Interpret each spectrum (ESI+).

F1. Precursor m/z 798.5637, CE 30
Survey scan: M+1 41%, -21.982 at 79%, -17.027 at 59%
[62.911, 11]
[184.073, 100] = C5H15NO4P+
[214.078, 14]
[238.226, 12]
[298.133, 14] = C15H23O4P+•
[443.727, 14]
[529.477, 14] = C32H66O3P+
[540.660, 13]
[555.659, 14]
[690.235, 14]
[773.019, 13]
Best ion formula, uncertain: C44H81NO9P+. Confidence 0.69. RT = 9.0 min

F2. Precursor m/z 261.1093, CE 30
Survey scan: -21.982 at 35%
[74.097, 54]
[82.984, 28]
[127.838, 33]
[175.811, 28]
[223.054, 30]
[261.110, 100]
Best ion formula, uncertain: C10H22KO5+. This ion alone may not settle the call. Much of the strong signal is not assigned to this ion. RT = 9.0 min

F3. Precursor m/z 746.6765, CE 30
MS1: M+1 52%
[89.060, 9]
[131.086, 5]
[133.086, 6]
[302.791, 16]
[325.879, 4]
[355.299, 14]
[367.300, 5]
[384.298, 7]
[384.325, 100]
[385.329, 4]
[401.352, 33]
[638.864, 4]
Tentative formulas, best first: C44H93NO5P+ (score 0.12, explains 52%); C46H88N3O4+ (score 0.11, explains 63%). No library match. RT = 8.9 min

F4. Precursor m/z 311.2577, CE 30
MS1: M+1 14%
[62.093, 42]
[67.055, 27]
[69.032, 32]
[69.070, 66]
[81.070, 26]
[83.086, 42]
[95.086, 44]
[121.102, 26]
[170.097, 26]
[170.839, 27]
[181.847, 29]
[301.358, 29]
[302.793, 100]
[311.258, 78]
Best ion formula, uncertain: C19H35O3+. RT = 9.0 min

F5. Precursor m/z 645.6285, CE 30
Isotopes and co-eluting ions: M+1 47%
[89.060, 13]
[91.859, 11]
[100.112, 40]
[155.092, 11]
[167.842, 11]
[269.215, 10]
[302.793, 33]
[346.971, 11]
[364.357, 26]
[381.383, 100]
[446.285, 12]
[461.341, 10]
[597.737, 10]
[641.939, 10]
Best ion formula, uncertain: C42H81N2O2+. RT = 9.0 min

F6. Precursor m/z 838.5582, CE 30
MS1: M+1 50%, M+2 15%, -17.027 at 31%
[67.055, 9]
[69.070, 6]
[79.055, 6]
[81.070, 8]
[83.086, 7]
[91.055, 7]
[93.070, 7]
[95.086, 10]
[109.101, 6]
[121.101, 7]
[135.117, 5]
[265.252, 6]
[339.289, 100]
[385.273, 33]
Composition C46H81NO10P+; not identified further. RT = 9.0 min

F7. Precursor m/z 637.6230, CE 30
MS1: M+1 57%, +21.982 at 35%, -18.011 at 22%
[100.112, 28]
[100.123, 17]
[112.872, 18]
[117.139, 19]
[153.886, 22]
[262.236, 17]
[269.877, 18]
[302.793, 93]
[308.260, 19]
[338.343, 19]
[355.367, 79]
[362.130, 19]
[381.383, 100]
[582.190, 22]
Best ion formula, uncertain: C40H81N2O3+. This spectrum alone may not be enough to confirm it. RT = 9.0 min

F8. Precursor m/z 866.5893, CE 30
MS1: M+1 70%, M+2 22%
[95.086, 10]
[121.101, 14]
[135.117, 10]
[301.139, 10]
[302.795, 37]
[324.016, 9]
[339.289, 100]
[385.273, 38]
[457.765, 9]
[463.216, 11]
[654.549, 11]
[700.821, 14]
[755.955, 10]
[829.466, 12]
Best ion formula, uncertain: C48H85NO10P+. RT = 8.9 min

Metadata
MS platform: Thermo Q Exactive HF-X Orbitrap
Preparation in this study: Cells treated 24 h, MTBE/methanol lipid extraction with SPLASH LIPIDOMIX internal standard; reversed phase C30 LC, Q Exactive HF-X, polarity switching, MS 200-1400 m/z.
Sample: run type: pooled QC; method: data-dependent MS2, positive mode; chromatography: Reversed phase; Thermo Accucore C30 (150 x 2.1mm,2.6um); material: Hep3B Cells
Data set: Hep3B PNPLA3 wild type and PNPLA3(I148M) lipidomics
